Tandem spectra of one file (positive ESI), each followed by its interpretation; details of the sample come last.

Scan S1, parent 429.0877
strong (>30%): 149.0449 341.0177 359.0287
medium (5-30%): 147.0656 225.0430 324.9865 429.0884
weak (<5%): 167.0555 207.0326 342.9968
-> Likely siloxane background ion. Observed at 16.1 min.

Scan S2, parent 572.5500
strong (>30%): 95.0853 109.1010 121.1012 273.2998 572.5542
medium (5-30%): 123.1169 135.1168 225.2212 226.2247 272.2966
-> Fragments with one fitting formula: 135.1168 C10H15+, 123.1169 C9H15+, 121.1012 C9H13+, 109.1010 C8H13+, 95.0853 C7H11+. Observed at 16.0 min.

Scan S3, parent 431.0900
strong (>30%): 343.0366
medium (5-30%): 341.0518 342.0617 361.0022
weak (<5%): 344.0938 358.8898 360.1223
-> Likely inorganic or metal-containing ion. A better scan would help confirm this. Observed at 16.2 min.

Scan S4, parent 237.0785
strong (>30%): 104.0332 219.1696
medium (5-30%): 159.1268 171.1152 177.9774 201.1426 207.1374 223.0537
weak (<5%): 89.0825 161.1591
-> Tentative composition C12H14ClN2O+. A better scan would help confirm this. Much of the strong signal is not assigned to this ion. Observed at 16.4 min.

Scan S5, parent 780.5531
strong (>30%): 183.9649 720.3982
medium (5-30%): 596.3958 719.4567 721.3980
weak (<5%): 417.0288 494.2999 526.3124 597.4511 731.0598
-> C44H79NO8P+; most likely C44H78NO8P as [M+H]+. No structure assigned. Observed at 17.1 min.
Assigned peaks: m/z 183.9649 C2H3NO7P+

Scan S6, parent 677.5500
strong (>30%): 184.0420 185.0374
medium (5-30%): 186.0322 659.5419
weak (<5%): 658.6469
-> Tentative composition C37H76N2O6P+. What was isolated is the M+2 isotope of that ion. Observed at 15.9 min.

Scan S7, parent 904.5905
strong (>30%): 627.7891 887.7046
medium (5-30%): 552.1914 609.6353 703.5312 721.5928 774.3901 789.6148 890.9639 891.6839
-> Tentative composition C47H87NO13P+. Much of the strong signal is not assigned to this ion. Observed at 17.0 min.

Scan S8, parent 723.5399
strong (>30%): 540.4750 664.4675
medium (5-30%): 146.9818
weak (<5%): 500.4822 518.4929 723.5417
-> Tentatively the lipid SM 34:2;O2 (C39H77N2O6P, [M+Na]+). Observed at 16.4 min.
Assigned peaks: m/z 146.9818 C2H5NaO4P+ | m/z 664.4675 C36H68NNaO6P+ loss of C3H9N | m/z 723.5417 precursor

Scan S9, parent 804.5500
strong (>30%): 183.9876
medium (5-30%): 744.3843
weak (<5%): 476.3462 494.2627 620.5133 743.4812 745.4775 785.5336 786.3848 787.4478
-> Tentative composition C46H79NO8P+. A better scan would help confirm this. Observed at 16.3 min.

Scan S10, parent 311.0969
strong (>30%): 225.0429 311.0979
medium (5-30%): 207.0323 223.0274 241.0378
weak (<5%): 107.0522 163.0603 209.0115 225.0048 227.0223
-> Likely siloxane background ion. Observed at 16.5 min.

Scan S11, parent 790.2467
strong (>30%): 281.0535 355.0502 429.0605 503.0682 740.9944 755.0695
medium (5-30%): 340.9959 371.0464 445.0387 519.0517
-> Likely siloxane background ion. A better scan would help confirm this. Observed at 17.0 min.

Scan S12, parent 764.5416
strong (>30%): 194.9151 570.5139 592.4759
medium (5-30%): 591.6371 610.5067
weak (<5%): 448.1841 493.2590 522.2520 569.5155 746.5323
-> Tentative composition C40H79NO10P+. A better scan would help confirm this. Observed at 16.0 min.

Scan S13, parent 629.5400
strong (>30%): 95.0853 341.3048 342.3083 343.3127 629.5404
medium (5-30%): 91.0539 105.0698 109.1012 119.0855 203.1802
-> Tentative composition C41H71O4+. What was isolated is the M+2 isotope of that ion. Observed at 17.1 min.

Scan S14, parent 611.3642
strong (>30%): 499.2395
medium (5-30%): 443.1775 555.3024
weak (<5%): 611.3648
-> Tentative composition C40H52O3P+. Observed at 16.3 min.
Structure candidates for C40H51O3P [M+H]+, most likely first: 10% CC(C)(C)c1ccc(OP(Oc2ccc(-c3ccccc3)cc2)Oc2ccc(C(C)(C)C)cc2C(C)(C)C)c(C(C)(C)C)c1 (in silico) | 90% not listed
Assigned peaks: m/z 443.1775 C28H28O3P+ | m/z 499.2395 C32H36O3P+ | m/z 555.3024 C36H44O3P+ loss of C4H8 | m/z 611.3648 precursor

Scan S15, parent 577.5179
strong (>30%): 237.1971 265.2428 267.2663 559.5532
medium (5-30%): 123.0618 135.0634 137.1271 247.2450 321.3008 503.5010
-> Tentative composition C37H69O4+. A better scan would help confirm this. Much of the strong signal is not assigned to this ion. Observed at 16.9 min.

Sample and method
Instrument: LTQ Velos ETD
Run type: pooled QC
Method: LC-MS/MS lipidomics positive mode
Dataset: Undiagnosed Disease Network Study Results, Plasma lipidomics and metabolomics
